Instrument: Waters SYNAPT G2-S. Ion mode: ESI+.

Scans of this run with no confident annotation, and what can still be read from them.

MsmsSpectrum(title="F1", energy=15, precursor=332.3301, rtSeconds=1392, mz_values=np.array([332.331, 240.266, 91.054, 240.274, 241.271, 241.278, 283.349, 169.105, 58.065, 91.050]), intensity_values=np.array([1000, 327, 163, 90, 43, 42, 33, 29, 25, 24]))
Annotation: [M]+ of C23H42N; a weak lead is Benzyl-dimethyl-tetradecylammonium, CCCCCCCCCCCCCC[N+](C)(C)Cc1ccccc1 or something close to it. A better scan would help confirm this.
Ranked candidates: Benzyl-dimethyl-tetradecylammonium, CCCCCCCCCCCCCC[N+](C)(C)Cc1ccccc1 as [M]+ 0.58 | N-benzylhexadecan-1-amine, CCCCCCCCCCCCCCCCNCc1ccccc1 as [M+H]+ 0.06 | Piptamine(antibiotic), CCCCCCCCCCCCCCCN(C)Cc1ccccc1 as [M+H]+ 0.04 | not listed 0.32
Fragment ions: 332.331 = C23H42N+ (precursor) | 240.266 = C16H34N+ (C7H8 lost) | 91.054 = C7H7+ | 58.065 = C3H8N+

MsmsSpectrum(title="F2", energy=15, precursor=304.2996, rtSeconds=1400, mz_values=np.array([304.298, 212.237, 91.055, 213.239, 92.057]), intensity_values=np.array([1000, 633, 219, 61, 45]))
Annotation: Formula candidates: C21H38N+ 0.61. Under C21H38N+: peaks explained: 212.237 C14H30N+, 91.055 C7H7+. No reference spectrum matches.

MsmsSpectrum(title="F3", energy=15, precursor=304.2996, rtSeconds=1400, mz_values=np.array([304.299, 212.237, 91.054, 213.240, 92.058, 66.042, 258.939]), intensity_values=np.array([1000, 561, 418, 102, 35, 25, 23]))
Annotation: [M]+ of C21H38N; a weak lead is Benzododecinium, CCCCCCCCCCCC[N+](C)(C)Cc1ccccc1 or something close to it. This spectrum alone may not be enough to confirm it.
Ranked candidates for C21H38N [M]+: Benzododecinium, CCCCCCCCCCCC[N+](C)(C)Cc1ccccc1 0.65 | not listed 0.35
Fragment ions: 304.299 = C21H38N+ (precursor) | 212.237 = C14H30N+ (C7H8 lost) | 91.054 = C7H7+

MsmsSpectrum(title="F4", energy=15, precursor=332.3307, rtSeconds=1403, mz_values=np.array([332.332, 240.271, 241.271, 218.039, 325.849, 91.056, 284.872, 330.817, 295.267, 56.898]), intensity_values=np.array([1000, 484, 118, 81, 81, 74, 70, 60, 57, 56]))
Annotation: Tentative composition C23H42N+.

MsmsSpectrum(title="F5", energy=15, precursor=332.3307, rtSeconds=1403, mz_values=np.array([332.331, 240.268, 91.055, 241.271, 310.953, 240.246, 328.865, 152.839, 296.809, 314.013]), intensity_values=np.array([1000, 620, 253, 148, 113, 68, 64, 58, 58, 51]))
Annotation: Likely Benzyl-dimethyl-tetradecylammonium, CCCCCCCCCCCCCC[N+](C)(C)Cc1ccccc1 or a close isomer (C23H42N, [M]+).
Ranked candidates for C23H42N [M]+: Benzyl-dimethyl-tetradecylammonium, CCCCCCCCCCCCCC[N+](C)(C)Cc1ccccc1 0.43 | not listed 0.57
Fragment ions: 332.331 = C23H42N+ (precursor) | 240.268 = C16H34N+ (C7H8 lost) | 91.055 = C7H7+

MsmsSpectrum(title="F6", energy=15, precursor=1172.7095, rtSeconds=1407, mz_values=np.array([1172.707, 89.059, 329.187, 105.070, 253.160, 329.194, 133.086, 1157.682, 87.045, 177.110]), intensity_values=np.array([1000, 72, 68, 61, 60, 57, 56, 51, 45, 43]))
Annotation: No formula scored well. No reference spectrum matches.

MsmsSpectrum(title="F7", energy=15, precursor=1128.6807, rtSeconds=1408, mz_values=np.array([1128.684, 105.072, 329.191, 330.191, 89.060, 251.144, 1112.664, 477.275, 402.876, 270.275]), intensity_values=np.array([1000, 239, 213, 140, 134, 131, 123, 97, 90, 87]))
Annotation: No formula scored well. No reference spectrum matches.

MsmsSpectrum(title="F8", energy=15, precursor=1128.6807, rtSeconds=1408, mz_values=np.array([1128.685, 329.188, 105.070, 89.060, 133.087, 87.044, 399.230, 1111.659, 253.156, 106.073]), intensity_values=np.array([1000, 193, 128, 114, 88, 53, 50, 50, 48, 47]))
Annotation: Precursor loses NH3 to 1111.659. No formula scored well. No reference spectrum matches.

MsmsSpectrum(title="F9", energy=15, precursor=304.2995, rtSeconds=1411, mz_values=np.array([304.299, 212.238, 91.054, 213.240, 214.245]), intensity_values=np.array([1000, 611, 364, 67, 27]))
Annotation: [M]+ of C21H38N; a weak lead is Benzododecinium, CCCCCCCCCCCC[N+](C)(C)Cc1ccccc1 or something close to it. This spectrum alone may not be enough to confirm it.
Ranked candidates for C21H38N [M]+: Benzododecinium, CCCCCCCCCCCC[N+](C)(C)Cc1ccccc1 0.65 | not listed 0.35
Fragment ions: 304.299 = C21H38N+ (precursor) | 212.238 = C14H30N+ (C7H8 lost) | 91.054 = C7H7+

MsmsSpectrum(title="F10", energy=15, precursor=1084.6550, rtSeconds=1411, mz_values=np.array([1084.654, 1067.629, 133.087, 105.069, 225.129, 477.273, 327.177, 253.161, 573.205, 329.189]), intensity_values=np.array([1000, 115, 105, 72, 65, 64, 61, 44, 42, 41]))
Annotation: Precursor loses NH3 to 1067.629. No formula scored well. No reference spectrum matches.

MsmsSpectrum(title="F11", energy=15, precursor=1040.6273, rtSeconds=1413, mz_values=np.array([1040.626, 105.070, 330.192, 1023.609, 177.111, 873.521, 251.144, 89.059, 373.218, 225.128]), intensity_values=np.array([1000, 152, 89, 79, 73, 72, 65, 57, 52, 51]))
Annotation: No formula scored well. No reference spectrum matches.

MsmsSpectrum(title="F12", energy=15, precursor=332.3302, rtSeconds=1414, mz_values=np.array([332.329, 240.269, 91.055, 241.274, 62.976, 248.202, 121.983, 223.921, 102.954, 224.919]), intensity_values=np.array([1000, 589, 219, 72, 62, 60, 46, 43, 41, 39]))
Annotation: [M]+ of C23H42N; a weak lead is Benzyl-dimethyl-tetradecylammonium, CCCCCCCCCCCCCC[N+](C)(C)Cc1ccccc1 or something close to it. Class: Benzene and substituted derivatives.
Ranked candidates: Benzyl-dimethyl-tetradecylammonium, CCCCCCCCCCCCCC[N+](C)(C)Cc1ccccc1 as [M]+ 0.62 | N-benzylhexadecan-1-amine, CCCCCCCCCCCCCCCCNCc1ccccc1 as [M+H]+ 0.06 | Piptamine(antibiotic), CCCCCCCCCCCCCCCN(C)Cc1ccccc1 as [M+H]+ 0.04 | not listed 0.28
Fragment ions: 332.329 = C23H42N+ (precursor) | 240.269 = C16H34N+ (C7H8 lost) | 91.055 = C7H7+

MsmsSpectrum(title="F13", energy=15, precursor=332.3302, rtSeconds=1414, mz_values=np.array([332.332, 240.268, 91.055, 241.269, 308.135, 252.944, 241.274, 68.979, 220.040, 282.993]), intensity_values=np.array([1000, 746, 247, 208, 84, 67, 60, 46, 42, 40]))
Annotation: [M]+ of C23H42N; a weak lead is Benzyl-dimethyl-tetradecylammonium, CCCCCCCCCCCCCC[N+](C)(C)Cc1ccccc1 or something close to it. A better scan would help confirm this.
Ranked candidates: Benzyl-dimethyl-tetradecylammonium, CCCCCCCCCCCCCC[N+](C)(C)Cc1ccccc1 as [M]+ 0.58 | N-benzylhexadecan-1-amine, CCCCCCCCCCCCCCCCNCc1ccccc1 as [M+H]+ 0.05 | Piptamine(antibiotic), CCCCCCCCCCCCCCCN(C)Cc1ccccc1 as [M+H]+ 0.03 | not listed 0.34
Fragment ions: 332.332 = C23H42N+ (precursor) | 240.268 = C16H34N+ (C7H8 lost) | 91.055 = C7H7+

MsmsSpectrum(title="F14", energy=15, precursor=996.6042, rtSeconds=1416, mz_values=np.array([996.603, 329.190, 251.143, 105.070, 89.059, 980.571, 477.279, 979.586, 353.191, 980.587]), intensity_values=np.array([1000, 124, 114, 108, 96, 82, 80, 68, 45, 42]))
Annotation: No formula scored well. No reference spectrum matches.

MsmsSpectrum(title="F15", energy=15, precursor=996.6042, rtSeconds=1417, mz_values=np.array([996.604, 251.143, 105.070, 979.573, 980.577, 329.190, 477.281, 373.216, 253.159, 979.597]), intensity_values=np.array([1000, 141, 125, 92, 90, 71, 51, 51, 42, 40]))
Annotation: Precursor loses NH3 to 979.573. No formula scored well. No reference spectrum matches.

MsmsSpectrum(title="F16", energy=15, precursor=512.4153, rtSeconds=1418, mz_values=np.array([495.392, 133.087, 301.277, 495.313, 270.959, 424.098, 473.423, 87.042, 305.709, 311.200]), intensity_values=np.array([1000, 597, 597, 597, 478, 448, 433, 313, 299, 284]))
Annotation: No formula scored well. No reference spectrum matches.

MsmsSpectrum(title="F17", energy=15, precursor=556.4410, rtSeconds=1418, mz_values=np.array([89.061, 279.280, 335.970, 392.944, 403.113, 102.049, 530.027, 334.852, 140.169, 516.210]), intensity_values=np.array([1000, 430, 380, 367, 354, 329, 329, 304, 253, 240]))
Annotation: Tentative composition C28H62NO9+. Some main peaks are unassigned, so the spectrum may be mixed.

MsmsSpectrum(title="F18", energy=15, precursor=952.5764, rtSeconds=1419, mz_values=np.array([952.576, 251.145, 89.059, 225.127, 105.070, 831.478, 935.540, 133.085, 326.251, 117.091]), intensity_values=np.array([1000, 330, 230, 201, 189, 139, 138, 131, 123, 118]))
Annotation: Precursor loses NH3 to 935.540. No formula scored well. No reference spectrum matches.

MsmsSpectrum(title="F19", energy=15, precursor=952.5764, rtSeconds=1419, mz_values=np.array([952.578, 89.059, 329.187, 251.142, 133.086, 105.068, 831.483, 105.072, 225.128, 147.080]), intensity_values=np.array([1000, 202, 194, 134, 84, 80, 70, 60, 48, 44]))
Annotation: No formula scored well. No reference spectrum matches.

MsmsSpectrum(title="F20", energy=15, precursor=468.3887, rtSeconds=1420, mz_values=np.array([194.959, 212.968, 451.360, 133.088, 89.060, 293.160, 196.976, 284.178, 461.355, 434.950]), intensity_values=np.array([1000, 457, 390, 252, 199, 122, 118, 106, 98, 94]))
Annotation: Tentative composition C24H54NO7+. This spectrum alone may not be enough to confirm it. Some main peaks are unassigned, so the spectrum may be mixed.

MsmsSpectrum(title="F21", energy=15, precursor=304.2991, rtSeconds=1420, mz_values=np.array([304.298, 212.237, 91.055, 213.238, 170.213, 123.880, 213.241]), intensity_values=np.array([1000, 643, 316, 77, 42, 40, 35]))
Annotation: Tentative composition C21H38N+. This spectrum alone may not be enough to confirm it.
Ranked candidates for C21H38N [M]+: Benzododecinium, CCCCCCCCCCCC[N+](C)(C)Cc1ccccc1 0.47 | not listed 0.53
Fragment ions: 304.298 = C21H38N+ (precursor) | 212.237 = C14H30N+ (C7H8 lost) | 91.055 = C7H7+

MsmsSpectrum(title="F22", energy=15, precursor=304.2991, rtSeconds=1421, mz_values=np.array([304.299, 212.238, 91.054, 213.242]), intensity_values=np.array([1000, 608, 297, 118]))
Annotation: [M]+ of C21H38N; a weak lead is Benzododecinium, CCCCCCCCCCCC[N+](C)(C)Cc1ccccc1 or something close to it. Class: Benzene and substituted derivatives.
Ranked candidates for C21H38N [M]+: Benzododecinium, CCCCCCCCCCCC[N+](C)(C)Cc1ccccc1 0.54 | not listed 0.46
Fragment ions: 304.299 = C21H38N+ (precursor) | 212.238 = C14H30N+ (C7H8 lost) | 91.054 = C7H7+

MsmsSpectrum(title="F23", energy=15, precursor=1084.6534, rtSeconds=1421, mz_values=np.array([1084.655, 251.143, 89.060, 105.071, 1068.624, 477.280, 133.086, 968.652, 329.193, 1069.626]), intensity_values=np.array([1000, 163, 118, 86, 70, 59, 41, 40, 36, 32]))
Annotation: No formula scored well. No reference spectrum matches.

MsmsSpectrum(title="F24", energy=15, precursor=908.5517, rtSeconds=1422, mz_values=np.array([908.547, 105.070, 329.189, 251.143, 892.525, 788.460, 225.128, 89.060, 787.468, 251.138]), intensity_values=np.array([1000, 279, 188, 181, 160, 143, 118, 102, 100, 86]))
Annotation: No formula scored well. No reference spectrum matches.

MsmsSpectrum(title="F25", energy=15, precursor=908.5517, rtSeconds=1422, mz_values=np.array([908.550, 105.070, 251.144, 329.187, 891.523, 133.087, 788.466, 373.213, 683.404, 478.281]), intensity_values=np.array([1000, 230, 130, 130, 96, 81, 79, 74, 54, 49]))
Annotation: Precursor loses NH3 to 891.523. No formula scored well. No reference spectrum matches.

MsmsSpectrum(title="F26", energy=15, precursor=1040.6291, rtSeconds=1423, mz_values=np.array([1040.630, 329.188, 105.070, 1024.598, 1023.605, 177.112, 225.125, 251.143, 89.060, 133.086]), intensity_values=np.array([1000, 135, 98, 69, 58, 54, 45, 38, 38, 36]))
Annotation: Precursor loses NH3 to 1023.605. No formula scored well. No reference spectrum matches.

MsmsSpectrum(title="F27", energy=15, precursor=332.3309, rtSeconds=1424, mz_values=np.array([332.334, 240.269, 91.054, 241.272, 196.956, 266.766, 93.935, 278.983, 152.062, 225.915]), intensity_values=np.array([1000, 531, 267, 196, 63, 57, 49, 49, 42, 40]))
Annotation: [M]+ of C23H42N; a weak lead is Benzyl-dimethyl-tetradecylammonium, CCCCCCCCCCCCCC[N+](C)(C)Cc1ccccc1 or something close to it. A better scan would help confirm this.
Ranked candidates: Benzyl-dimethyl-tetradecylammonium, CCCCCCCCCCCCCC[N+](C)(C)Cc1ccccc1 as [M]+ 0.52 | Piptamine(antibiotic), CCCCCCCCCCCCCCCN(C)Cc1ccccc1 as [M+H]+ 0.09 | N-benzylhexadecan-1-amine, CCCCCCCCCCCCCCCCNCc1ccccc1 as [M+H]+ 0.06 | not listed 0.33
Fragment ions: 240.269 = C16H34N+ (C7H8 lost) | 91.054 = C7H7+

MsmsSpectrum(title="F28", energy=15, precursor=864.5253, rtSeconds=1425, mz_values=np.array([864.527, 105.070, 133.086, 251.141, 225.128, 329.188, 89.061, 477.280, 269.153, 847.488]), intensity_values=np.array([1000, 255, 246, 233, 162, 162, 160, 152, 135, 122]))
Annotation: No formula scored well. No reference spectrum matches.

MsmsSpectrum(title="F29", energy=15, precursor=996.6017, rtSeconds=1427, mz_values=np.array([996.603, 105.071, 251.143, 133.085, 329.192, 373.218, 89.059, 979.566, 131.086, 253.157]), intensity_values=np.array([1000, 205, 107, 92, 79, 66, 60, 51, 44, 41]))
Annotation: Precursor loses NH3 to 979.566. No formula scored well. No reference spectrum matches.

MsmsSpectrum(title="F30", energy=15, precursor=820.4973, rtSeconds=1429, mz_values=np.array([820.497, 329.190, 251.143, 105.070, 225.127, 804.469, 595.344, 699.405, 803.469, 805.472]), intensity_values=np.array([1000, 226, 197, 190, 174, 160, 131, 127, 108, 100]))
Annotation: Precursor loses NH3 to 803.469. No formula scored well. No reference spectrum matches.
